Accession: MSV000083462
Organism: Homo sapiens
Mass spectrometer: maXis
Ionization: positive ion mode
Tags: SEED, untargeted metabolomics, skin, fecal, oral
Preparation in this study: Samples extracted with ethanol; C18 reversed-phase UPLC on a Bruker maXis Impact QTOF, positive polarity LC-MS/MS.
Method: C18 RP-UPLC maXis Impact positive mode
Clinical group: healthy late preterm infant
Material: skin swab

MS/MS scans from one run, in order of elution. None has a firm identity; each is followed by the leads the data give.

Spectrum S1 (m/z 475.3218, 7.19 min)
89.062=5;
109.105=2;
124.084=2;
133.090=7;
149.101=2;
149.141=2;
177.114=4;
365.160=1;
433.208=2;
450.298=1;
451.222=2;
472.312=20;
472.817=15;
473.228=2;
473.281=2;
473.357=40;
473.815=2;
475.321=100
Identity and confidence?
Best ion formula, uncertain: C27H43N2O5+. The call may need more than this one scan.

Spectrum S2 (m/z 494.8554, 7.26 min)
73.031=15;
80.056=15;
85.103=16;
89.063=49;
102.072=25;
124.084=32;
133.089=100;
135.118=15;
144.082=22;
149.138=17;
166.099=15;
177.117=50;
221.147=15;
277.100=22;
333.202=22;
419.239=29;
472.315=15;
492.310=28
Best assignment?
Low-mass fragments fit 149.138 C5H17N4O+, 135.118 C10H15+, 85.103 C6H13+. No confident formula. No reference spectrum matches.

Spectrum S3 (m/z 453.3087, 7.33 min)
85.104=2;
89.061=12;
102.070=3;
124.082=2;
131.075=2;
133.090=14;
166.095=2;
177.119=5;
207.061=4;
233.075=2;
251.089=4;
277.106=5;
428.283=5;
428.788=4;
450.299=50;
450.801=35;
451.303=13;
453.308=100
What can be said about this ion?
Best ion formula, uncertain: C22H45O9+. The call may need more than this one scan.

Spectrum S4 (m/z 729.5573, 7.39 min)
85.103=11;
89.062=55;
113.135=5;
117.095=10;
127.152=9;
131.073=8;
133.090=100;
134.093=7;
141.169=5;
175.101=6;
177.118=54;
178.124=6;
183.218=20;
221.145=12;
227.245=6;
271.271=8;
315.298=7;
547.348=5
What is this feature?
Low-mass fragments fit 89.062 C4H9O2+, 85.103 C6H13+. No confident formula. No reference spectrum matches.

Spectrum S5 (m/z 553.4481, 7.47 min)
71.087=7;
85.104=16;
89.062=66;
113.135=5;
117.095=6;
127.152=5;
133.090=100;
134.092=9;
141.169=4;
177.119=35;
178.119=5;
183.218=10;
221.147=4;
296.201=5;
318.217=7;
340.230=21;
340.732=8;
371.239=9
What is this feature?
Best ion formula, uncertain: C28H61N2O8+. Another ion of the same compound would help confirm this. Much of the strong signal is not assigned to this ion.

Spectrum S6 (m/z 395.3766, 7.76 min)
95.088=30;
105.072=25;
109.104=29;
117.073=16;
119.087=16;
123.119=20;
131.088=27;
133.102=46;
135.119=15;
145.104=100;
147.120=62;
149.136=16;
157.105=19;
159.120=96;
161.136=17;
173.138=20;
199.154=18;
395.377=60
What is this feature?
Low-mass fragments fit 123.119 C9H15+. No confident formula. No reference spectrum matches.

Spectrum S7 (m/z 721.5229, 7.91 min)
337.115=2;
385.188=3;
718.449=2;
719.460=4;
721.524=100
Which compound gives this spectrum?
Ion formula C40H74NaO9+; adduct and structure open. Another ion of the same compound would help confirm this.

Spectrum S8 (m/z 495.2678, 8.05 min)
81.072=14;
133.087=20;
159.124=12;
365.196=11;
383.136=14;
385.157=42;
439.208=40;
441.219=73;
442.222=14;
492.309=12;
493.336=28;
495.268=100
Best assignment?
C30H40O4P+; most likely C30H39O4P as [M+H]+. No structure assigned. This scan alone may not settle the call. (p = 0.76).
Peak assignments: 81.072 C6H9+; 385.157 C22H26O4P+; 439.208 C26H32O4P+; 441.219 C26H34O4P+; 495.268 precursor
Chance of each structure for C30H39O4P [M+H]+: 33% tris(4-tert-butylphenyl) phosphate, CC(C)(C)c1ccc(OP(=O)(Oc2ccc(C(C)(C)C)cc2)Oc2ccc(C(C)(C)C)cc2)cc1; 10% tris[4-(2-methylpropyl)phenyl] phosphate, CC(C)Cc1ccc(OP(=O)(Oc2ccc(CC(C)C)cc2)Oc2ccc(CC(C)C)cc2)cc1; 57% other

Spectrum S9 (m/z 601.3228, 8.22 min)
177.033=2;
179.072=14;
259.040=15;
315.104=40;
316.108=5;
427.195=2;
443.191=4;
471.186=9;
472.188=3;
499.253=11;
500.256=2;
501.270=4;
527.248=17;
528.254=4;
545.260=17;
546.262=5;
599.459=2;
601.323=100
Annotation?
Precursor loses C4H8 to 545.260. Tentative formulas, best first: C30H49O12+ (91% of fragment height). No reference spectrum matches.

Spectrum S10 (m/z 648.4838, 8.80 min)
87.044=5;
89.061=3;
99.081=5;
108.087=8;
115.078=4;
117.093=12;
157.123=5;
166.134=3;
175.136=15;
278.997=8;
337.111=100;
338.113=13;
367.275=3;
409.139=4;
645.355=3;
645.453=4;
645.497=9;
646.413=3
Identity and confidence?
Low-mass fragments fit 117.093 C6H13O2+, 87.044 C4H7O2+. No confident formula. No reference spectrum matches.

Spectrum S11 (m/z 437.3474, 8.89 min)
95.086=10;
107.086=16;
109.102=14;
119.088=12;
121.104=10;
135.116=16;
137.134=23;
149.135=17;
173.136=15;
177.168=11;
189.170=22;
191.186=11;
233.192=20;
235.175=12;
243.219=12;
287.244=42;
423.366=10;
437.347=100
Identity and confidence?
Ion formula C30H45O2+; adduct and structure open. This scan alone may not settle the call.

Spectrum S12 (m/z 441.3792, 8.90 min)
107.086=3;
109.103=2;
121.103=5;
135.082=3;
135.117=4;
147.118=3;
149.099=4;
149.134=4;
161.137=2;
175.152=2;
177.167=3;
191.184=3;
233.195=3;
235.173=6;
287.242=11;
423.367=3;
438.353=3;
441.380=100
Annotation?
Precursor loses H2O to 423.367. Low-mass fragments fit 149.134 C11H17+, 121.103 C9H13+, 109.103 C8H13+, 107.086 C8H11+. No confident formula. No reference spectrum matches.

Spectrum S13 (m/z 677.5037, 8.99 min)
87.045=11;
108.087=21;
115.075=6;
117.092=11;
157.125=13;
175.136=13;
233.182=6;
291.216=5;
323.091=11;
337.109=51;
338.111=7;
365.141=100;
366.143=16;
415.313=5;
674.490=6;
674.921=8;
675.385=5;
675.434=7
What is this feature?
Best ion formula, uncertain: C37H70N2NaO7+. This scan alone may not settle the call.

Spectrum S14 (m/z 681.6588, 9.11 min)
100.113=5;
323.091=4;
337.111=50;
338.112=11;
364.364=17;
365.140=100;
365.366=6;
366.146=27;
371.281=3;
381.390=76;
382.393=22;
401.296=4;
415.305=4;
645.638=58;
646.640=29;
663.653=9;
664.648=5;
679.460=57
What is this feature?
Best ion formula, uncertain: C42H85N2O4+. This scan alone may not settle the call.

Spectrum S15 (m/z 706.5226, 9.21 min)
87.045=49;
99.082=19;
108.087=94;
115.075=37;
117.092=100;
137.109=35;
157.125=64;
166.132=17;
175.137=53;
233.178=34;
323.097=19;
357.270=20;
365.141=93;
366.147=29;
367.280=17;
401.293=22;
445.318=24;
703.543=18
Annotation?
Low-mass fragments fit 137.109 C8H13N2+, 87.045 C4H7O2+. No confident formula. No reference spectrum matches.
